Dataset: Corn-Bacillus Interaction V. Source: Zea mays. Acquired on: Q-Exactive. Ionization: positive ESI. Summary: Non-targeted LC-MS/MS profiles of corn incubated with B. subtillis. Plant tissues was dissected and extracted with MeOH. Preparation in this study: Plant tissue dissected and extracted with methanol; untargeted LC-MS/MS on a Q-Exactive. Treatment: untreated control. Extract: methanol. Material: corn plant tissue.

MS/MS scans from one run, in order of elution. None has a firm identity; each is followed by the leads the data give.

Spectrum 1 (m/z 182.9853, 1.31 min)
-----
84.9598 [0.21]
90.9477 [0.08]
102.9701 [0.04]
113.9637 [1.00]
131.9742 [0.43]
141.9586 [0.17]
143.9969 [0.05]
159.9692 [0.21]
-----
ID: Reads as inorganic or metal-containing ion. Confidence 0.80.

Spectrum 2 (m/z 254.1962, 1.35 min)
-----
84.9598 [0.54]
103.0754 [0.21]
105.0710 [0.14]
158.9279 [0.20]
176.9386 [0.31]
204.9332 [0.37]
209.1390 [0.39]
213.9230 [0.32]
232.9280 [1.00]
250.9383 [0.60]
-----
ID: Neutral losses: C2H7N to 209.1390. Tentative composition C11H28NO5+. This scan alone may not settle the call. Much of the strong signal is not assigned to this ion.

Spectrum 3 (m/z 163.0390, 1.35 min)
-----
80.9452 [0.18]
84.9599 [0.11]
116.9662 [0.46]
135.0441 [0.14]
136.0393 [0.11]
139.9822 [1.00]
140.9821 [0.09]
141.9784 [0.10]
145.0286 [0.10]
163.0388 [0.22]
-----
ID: Neutral losses: H2O to 145.0286, CO to 135.0441. Fragment formulas: 145.0286 C9H5O2+, 135.0441 C8H7O2+. Tentative composition C9H7O3+. Much of the strong signal is not assigned to this ion.

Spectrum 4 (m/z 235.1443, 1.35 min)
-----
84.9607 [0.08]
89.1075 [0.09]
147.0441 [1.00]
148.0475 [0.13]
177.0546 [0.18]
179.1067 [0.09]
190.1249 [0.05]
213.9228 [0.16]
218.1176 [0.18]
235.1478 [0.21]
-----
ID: Neutral losses: NH3 to 218.1176. Likely Coumaroyl putrescin, NCCCCNC(=O)C=Cc1ccc(O)cc1 (C13H18N2O2, [M+H]+). This scan alone may not settle the call. Confidence 0.81.
Chance of each structure for C13H18N2O2 [M+H]+: Coumaroyl putrescin, NCCCCNC(=O)C=Cc1ccc(O)cc1, p=0.81 | not listed, p=0.19

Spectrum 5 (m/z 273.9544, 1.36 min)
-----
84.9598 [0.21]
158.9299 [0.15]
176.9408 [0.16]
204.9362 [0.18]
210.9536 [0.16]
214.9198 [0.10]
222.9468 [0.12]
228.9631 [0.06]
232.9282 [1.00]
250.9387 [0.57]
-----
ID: Reads as inorganic or metal-containing ion. Confidence 0.80.

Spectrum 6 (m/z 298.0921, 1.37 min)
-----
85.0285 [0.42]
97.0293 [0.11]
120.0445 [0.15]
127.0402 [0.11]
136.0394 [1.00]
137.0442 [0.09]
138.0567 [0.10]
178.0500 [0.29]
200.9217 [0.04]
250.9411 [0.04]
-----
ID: Neutral losses: C6H10O5 to 136.0394. Likely formula C13H15NO7 ([M+H]+, ion C13H16NO7+). Confidence 0.74.
Chance of each structure for C13H15NO7 [M+H]+: O=c1oc2ccccc2n1C1OC(CO)C(O)C(O)C1O, p=0.30 | O=C1OC2C(O)C(O)C(CO)OC2N1c1ccccc1O, p=0.25 | not listed, p=0.45

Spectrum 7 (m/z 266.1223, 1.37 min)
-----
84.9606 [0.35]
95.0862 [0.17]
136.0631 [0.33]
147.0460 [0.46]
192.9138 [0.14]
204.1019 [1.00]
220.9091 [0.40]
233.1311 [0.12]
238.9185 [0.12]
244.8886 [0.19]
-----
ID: Tentative composition C14H20NO2S+. This scan alone may not settle the call.

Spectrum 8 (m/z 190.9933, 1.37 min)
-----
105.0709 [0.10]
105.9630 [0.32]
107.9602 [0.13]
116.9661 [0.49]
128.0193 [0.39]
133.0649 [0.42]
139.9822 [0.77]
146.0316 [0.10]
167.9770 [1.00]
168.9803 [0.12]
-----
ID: Reads as inorganic or metal-containing ion. Confidence 0.80.

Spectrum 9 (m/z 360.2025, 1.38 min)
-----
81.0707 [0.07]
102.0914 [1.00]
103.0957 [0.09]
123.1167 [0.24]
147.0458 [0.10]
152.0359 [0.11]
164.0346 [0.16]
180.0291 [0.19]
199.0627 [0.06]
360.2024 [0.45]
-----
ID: Likely formula C17H29NO7 ([M+H]+, ion C17H30NO7+). This scan alone may not settle the call. Confidence 0.83.
Chance of each structure for C17H29NO7 [M+H]+: CC1(C)CC(OC(=O)CC(CC(=O)O)C(=O)O)CC(C)(C)N1CCO (in silico), p=0.11 | not listed, p=0.89

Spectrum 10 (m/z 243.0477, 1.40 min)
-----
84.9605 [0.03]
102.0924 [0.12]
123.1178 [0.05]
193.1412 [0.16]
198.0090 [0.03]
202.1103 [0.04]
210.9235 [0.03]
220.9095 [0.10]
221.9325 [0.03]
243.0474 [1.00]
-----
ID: No confident formula. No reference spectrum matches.

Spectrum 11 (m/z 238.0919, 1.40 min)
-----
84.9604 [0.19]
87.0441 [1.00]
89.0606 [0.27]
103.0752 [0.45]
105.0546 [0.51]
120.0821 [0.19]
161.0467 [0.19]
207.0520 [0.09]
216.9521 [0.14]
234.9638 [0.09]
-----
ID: Assigned ions: 105.0546 C4H9O3+, 103.0752 C5H11O2+, 87.0441 C4H7O2+. Likely formula C8H12O7 ([M+NH4]+, ion C8H16NO7+). Confidence 0.73.

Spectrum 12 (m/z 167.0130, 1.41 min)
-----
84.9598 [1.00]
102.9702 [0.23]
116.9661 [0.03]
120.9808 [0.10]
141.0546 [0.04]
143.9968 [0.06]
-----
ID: Reads as inorganic or metal-containing ion. Confidence 0.80.

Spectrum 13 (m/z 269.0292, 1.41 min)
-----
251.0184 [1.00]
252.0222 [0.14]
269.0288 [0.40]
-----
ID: Neutral losses: H2O to 251.0184. Ranked ion formulas (unconfirmed): C11H9O8+ (score 0.96, explains 47%). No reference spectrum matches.

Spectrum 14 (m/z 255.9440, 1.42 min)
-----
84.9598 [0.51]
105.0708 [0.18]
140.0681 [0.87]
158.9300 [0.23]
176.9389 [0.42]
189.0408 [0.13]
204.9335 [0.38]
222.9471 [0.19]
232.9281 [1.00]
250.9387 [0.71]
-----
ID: Reads as inorganic or metal-containing ion. Confidence 0.80.

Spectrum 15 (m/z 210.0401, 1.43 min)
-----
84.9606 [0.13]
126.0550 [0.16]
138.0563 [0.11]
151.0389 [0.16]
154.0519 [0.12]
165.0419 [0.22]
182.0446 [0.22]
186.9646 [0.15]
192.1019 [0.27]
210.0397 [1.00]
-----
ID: Neutral losses: CO to 182.0446. Ion formula C9H8NO5+; adduct and structure open. This scan alone may not settle the call.

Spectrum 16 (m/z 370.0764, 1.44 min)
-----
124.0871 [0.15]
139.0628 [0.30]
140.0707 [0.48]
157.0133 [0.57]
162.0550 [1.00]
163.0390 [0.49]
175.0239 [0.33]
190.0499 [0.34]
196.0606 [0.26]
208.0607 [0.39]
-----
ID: Likely formula C15H15NO10 ([M+H]+, ion C15H16NO10+). This scan alone may not settle the call. Confidence 0.70.

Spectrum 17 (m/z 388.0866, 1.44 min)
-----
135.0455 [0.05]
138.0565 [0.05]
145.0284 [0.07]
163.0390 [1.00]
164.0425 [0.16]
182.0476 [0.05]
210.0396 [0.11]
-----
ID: Peaks explained: 210.0396 C9H8NO5+, 163.0390 C9H7O3+, 145.0284 C9H5O2+. Likely formula C15H17NO11 ([M+H]+, ion C15H18NO11+). Confidence 0.76.
Chance of each structure: O=C(C=Cc1ccc(O)c(O)c1)OC(C(=O)O)C(O)C(O)C(O)C(=O)NO as [M+H]+ (in silico), p=0.07 | 2-O-Caffeoylhydroxycitric acid, O=C(O)CC(O)(C(=O)O)C(OC(=O)C=Cc1ccc(O)c(O)c1)C(=O)O as [M+NH4]+, p=0.05 | not listed, p=0.88

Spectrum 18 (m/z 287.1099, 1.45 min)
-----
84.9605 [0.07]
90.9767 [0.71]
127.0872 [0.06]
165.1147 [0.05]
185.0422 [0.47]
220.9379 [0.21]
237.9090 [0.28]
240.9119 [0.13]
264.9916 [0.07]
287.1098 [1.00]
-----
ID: Tentative composition C11H20NaO7+. This scan alone may not settle the call.

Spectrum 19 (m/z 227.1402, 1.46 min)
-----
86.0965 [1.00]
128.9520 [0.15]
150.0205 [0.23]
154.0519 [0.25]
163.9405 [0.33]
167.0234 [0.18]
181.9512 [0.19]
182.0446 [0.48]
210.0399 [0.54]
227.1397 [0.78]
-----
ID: Likely formula C11H18N2O3 ([M+H]+, ion C11H19N2O3+). Much of the strong signal is not assigned to this ion.

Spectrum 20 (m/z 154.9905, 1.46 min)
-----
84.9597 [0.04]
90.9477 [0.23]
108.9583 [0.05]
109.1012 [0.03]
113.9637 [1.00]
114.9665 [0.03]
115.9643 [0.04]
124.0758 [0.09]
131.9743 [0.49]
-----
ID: Reads as inorganic or metal-containing ion. Confidence 0.80.

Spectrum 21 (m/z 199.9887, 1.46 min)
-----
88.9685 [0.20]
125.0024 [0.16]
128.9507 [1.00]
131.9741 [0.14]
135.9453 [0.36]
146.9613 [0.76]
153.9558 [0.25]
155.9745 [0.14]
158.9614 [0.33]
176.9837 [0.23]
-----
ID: Reads as inorganic or metal-containing ion. Confidence 0.80.

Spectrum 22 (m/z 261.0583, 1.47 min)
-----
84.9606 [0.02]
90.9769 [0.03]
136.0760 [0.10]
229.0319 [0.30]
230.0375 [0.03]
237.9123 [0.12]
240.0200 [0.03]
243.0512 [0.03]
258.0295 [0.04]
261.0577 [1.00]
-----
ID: Neutral losses: CH4O to 229.0319. Likely formula C8H14O8 ([M+Na]+, ion C8H14NaO8+).

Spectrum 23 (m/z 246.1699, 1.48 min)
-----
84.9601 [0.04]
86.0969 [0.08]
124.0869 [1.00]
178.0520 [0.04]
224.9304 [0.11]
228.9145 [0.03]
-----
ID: Tentative composition C12H24NO4+. This spectrum alone may not be enough to confirm it.

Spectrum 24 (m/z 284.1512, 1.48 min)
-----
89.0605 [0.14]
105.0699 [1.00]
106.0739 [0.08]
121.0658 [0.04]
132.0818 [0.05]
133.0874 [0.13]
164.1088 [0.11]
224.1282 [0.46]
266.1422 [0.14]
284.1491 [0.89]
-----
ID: Peaks explained: 224.1282 C12H18NO3+, 105.0699 C8H9+, 89.0605 C4H9O2+. Tentative composition C14H22NO5+. Confidence 0.75.

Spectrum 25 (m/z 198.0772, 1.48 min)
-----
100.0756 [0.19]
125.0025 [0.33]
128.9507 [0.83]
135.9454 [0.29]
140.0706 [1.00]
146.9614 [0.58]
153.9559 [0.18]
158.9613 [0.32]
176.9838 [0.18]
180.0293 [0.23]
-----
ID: Tentative composition C9H12NO4+. This scan alone may not settle the call. Much of the strong signal is not assigned to this ion.

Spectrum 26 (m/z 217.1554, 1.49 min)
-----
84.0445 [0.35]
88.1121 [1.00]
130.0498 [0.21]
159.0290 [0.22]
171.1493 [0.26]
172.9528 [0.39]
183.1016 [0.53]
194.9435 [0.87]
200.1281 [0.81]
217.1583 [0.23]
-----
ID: Neutral losses: NH3 to 200.1281, CH2O2 to 171.1493, C5H7NO3 to 88.1121. Fragments: 200.1281 C10H18NO3+, 88.1121 C5H14N+, 84.0445 C4H6NO+. Likely formula C10H20N2O3 ([M+H]+, ion C10H21N2O3+).

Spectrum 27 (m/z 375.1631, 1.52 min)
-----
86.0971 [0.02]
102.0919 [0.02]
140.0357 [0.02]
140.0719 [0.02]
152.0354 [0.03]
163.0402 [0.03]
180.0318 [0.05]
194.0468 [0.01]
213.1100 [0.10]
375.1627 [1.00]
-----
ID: Neutral losses: C6H10O5 to 213.1100. By mass alone: 102.0919 C5H12NO+, 86.0971 C5H12N+. Often a marker: 86.0971 (leucine or isoleucine immonium); isomers are possible. No confident formula. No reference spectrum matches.

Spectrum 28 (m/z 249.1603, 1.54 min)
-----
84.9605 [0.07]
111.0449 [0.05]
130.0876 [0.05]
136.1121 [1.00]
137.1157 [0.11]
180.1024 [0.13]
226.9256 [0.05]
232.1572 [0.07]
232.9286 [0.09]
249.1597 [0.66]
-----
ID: By mass alone: 136.1121 C9H14N+. Ranked ion formulas (unconfirmed): C14H21N2O2+ (score 0.41, explains 51%). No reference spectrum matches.

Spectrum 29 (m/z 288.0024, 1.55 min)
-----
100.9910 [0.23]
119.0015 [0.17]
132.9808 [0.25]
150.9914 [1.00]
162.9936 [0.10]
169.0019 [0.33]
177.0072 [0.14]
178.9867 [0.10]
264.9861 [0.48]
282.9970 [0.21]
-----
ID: Likely calcium adduct ion: CaC9H9N2O5Na+. Confidence 0.73.

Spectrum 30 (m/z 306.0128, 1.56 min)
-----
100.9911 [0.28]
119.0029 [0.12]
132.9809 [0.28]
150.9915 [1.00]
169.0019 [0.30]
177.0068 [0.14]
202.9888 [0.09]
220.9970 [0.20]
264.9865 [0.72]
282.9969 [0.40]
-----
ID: Likely iron adduct ion: FeC6H15N2O7Na+. Confidence 0.83.

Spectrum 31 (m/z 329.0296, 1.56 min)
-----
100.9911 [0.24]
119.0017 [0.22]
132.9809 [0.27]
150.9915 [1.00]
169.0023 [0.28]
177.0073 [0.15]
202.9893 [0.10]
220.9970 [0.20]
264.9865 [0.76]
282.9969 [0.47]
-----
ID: Likely calcium adduct ion: CaC10H13N2O8+. Confidence 0.66.

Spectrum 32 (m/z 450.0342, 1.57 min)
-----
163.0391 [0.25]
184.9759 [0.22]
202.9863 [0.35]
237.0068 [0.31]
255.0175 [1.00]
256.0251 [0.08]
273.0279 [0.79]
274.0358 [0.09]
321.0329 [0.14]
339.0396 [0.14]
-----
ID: Ranked ion formulas (unconfirmed): C12H18N3NaO10PS+ (score 0.30, explains 100%). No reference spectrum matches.

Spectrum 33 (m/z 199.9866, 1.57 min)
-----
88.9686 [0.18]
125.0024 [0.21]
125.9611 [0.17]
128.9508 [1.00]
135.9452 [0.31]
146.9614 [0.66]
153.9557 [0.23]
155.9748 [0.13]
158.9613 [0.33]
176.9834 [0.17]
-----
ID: Reads as inorganic or metal-containing ion. Confidence 0.80.

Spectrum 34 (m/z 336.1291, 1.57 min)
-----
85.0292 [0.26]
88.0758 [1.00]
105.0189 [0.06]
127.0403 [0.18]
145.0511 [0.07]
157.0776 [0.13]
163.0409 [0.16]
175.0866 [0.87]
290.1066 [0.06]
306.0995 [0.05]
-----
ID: Tentative composition C13H22NO9+. This ion alone may not settle the call. Confidence 0.64.
